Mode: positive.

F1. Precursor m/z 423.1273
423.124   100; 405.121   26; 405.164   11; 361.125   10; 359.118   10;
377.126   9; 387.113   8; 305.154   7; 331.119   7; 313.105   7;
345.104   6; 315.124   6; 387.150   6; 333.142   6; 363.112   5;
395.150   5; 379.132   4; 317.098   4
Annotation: Tentative composition C20H23O10+. Retention 2.8 min.

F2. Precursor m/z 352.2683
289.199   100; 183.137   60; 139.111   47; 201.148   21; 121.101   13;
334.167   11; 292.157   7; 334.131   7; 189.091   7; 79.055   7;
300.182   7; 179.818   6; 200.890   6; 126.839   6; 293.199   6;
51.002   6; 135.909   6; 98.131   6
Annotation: Candidate ion formulas, none certain: C17H38NO6+ 0.63. The first would be C17H34O6 as [M+NH4]+. Under C17H38NO6+: main product ions: 289.199 C15H29O5+, 183.137 C11H19O2+, 139.111 C9H15O+, 121.101 C9H13+. Retention 5.7 min.

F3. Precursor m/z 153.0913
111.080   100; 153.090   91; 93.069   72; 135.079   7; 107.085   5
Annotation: Neutral losses: C2H2O to 111.080, C2H4O2 to 93.069. By mass alone: 135.079 C9H11O+, 111.080 C7H11O+, 93.069 C7H9+. Retention 3.8 min.

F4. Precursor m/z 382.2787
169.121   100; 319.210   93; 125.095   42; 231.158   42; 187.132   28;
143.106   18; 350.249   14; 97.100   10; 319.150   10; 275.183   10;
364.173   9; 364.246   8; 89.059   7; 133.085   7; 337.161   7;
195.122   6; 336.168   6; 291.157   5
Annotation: C18H40NO7+; most likely C18H36O7 as [M+NH4]+. No structure assigned. Retention 5.2 min.
Peak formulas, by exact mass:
  89.059: C4H9O2+
  97.100: C7H13+
  125.095: C8H13O+
  133.085: C6H13O3+
  143.106: C8H15O2+
  169.121: C10H17O2+
  187.132: C10H19O3+ (loss of C8H21NO4)
  195.122: C8H19O5+ (loss of C10H21NO2)
  319.210: C16H31O6+ (loss of C2H9NO)

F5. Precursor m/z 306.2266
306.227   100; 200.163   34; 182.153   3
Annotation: C15H32NO5+; most likely C15H31NO5 as [M+H]+. No structure assigned. Retention 3.3 min.
Peak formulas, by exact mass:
  200.163: C11H22NO2+ (loss of C4H10O3)
  306.227: C15H32NO5+ (precursor)
Chance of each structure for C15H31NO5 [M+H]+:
  9-hydroxy-N-[2-[2-(2-hydroxyethoxy)ethoxy]ethyl]nonanamide, O=C(CCCCCCCCO)NCCOCCOCCO 40%
  something else 60%

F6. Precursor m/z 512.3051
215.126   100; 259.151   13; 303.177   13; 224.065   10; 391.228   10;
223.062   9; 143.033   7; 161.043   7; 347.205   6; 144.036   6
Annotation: Tentative composition C23H46NO11+. Retention 5.8 min.
Peak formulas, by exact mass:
  143.033: C6H7O4+
  161.043: C6H9O5+
  215.126: C11H19O4+
  347.205: C17H31O7+ (loss of C6H15NO4)

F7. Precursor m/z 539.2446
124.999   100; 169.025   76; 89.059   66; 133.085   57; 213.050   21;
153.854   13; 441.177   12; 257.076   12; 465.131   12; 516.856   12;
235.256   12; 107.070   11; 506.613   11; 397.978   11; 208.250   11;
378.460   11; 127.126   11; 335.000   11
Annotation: C20H44O14P+; most likely C20H43O14P as [M+H]+. No structure assigned. Likely class: Organic phosphoric acids and derivatives. Retention 3.2 min.
Peak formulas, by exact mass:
  89.059: C4H9O2+
  107.070: C4H11O3+
  124.999: C2H6O4P+
  133.085: C6H13O3+
  169.025: C4H10O5P+
  213.050: C6H14O6P+
  257.076: C8H18O7P+
Chance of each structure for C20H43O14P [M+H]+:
  O=P(O)(O)OCCOCCOCCOCCOCCOCCOCCOCCOCCOCCO (in silico) 9%
  O=P(O)(OCCOCCOCCOCCOCCO)OCCOCCOCCOCCOCCO (in silico) 8%
  something else 83%

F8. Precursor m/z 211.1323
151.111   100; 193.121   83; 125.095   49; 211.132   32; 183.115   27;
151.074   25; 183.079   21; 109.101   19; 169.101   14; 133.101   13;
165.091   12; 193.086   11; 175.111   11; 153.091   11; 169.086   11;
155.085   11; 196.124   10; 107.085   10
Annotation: C12H19O3+; most likely C12H18O3 as [M+H]+. No structure assigned. Retention 5.3 min.
Peak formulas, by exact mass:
  107.085: C8H11+ (loss of C4H8O3)
  109.101: C8H13+ (loss of C4H6O3)
  125.095: C8H13O+ (loss of C4H6O2)
  151.074: C9H11O2+ (loss of C3H8O)
  151.111: C10H15O+ (loss of C2H4O2)
  153.091: C9H13O2+ (loss of C3H6O)
  169.086: C9H13O3+ (loss of C3H6)
  175.111: C12H15O+ (loss of 2 H2O)
  193.121: C12H17O2+ (loss of H2O)
  211.132: C12H19O3+ (precursor)

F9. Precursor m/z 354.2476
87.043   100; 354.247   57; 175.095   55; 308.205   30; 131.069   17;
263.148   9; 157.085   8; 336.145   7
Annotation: Tentative composition C16H36NO7+. Retention 4.3 min.
Peak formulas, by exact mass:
  87.043: C4H7O2+
  131.069: C6H11O3+
  157.085: C8H13O3+ (loss of C8H23NO4)
  175.095: C8H15O4+ (loss of C8H21NO3)
  308.205: C14H30NO6+ (loss of C2H6O)
  354.247: C16H36NO7+ (precursor)

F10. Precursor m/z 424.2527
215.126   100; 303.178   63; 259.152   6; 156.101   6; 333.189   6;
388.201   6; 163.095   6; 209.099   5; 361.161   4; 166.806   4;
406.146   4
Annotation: Candidate ion formulas, none certain: C19H38NO9+ 0.67. Under C19H38NO9+: peaks explained: 333.189 C16H29O7+, 303.178 C15H27O6+, 259.152 C13H23O5+, 215.126 C11H19O4+, 163.095 C7H15O4+, 156.101 C8H14NO2+. Retention 5.6 min.

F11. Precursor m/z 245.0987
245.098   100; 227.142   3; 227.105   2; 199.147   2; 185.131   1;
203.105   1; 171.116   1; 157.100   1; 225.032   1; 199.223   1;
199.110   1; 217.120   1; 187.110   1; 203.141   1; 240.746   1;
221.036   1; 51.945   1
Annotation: By mass alone: 171.116 C13H15+, 157.100 C12H13+. Retention 7.6 min.

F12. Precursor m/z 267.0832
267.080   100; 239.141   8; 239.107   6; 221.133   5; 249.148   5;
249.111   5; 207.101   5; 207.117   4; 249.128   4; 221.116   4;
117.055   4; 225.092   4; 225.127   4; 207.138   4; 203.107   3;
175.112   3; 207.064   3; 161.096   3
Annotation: Unassigned. Retention 5.0 min.

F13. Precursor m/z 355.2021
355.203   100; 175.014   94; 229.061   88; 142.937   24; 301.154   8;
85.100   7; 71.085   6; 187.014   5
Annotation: Candidate ion formulas, none certain: C19H32O4P+ 0.32. By mass alone: 85.100 C6H13+, 71.085 C5H11+. Retention 10.0 min.

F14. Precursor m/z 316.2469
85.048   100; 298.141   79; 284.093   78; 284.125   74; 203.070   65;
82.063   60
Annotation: Tentative composition C17H34NO4+. Retention 6.7 min.

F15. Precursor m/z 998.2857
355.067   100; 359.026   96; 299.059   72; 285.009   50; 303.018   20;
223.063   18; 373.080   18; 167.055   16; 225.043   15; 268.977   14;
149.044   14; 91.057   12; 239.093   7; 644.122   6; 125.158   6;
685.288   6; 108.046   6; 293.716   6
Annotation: Likely siloxane background ion. Retention 11.2 min.

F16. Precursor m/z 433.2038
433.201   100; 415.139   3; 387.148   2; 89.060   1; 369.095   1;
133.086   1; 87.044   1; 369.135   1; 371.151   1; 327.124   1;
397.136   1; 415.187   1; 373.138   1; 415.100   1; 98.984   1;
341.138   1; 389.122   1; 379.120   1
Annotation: By mass alone: 89.060 C4H9O2+, 87.044 C4H7O2+. Often a marker: 89.060 (polyethylene glycol unit); isomers are possible. Retention 3.2 min.

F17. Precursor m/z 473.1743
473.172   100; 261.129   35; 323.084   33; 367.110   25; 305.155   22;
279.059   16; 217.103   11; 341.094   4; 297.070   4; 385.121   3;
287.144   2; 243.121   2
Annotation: C16H35NaO12P+; most likely C16H35O12P as [M+Na]+. No structure assigned. Retention 2.4 min.
Peak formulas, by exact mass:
  217.103: C8H18NaO5+
  243.121: C12H19O5+
  261.129: C10H22NaO6+
  279.059: C8H17NaO7P+ (loss of C8H18O5)
  287.144: C12H24NaO6+ (loss of C4H11O6P)
  297.070: C8H19NaO8P+ (loss of C8H16O4)
  305.155: C12H26NaO7+ (loss of C4H9O5P)
  323.084: C10H21NaO8P+ (loss of C6H14O4)
  341.094: C10H23NaO9P+ (loss of C6H12O3)
  367.110: C12H25NaO9P+ (loss of C4H10O3)
  385.121: C12H27NaO10P+ (loss of C4H8O2)
  473.172: C16H35NaO12P+ (precursor)
Chance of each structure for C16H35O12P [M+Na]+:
  O=P(O)(O)OCCOCCOCCOCCOCCOCCOCCOCCO (in silico) 14%
  something else 86%

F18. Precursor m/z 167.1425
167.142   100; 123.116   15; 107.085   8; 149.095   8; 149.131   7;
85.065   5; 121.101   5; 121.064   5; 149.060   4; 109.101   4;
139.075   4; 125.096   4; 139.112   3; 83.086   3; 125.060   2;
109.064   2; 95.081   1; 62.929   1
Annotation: Tentative composition C11H19O+. Possibly formed in the source. Retention 6.4 min.
Peak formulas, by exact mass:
  83.086: C6H11+ (loss of C5H8O)
  85.065: C5H9O+ (loss of C6H10)
  107.085: C8H11+ (loss of C3H8O)
  109.064: C7H9O+ (loss of C4H10)
  109.101: C8H13+ (loss of C3H6O)
  121.101: C9H13+ (loss of C2H6O)
  123.116: C9H15+ (loss of C2H4O)
  125.096: C8H13O+ (loss of C3H6)
  149.131: C11H17+ (loss of H2O)
  167.142: C11H19O+ (precursor)

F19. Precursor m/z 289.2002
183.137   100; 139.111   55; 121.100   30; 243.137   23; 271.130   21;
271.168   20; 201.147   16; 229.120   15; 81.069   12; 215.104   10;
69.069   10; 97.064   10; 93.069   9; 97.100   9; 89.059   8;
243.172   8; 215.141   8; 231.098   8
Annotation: Tentative composition C15H29O5+. Retention 5.7 min.
Peak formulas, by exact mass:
  69.069: C5H9+
  81.069: C6H9+
  89.059: C4H9O2+
  93.069: C7H9+ (loss of C8H20O5)
  97.064: C6H9O+ (loss of C9H20O4)
  97.100: C7H13+ (loss of C8H16O5)
  121.100: C9H13+ (loss of C6H16O5)
  139.111: C9H15O+ (loss of C6H14O4)
  183.137: C11H19O2+ (loss of C4H10O3)
  201.147: C11H21O3+ (loss of C4H8O2)
Chance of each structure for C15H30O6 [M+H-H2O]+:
  O=C(CCCCCCCCO)OCCOCCOCCO (in silico) 13%
  something else 87%

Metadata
Source given for the study: environmental samples
MS platform: LTQ Orbitrap Elite
Run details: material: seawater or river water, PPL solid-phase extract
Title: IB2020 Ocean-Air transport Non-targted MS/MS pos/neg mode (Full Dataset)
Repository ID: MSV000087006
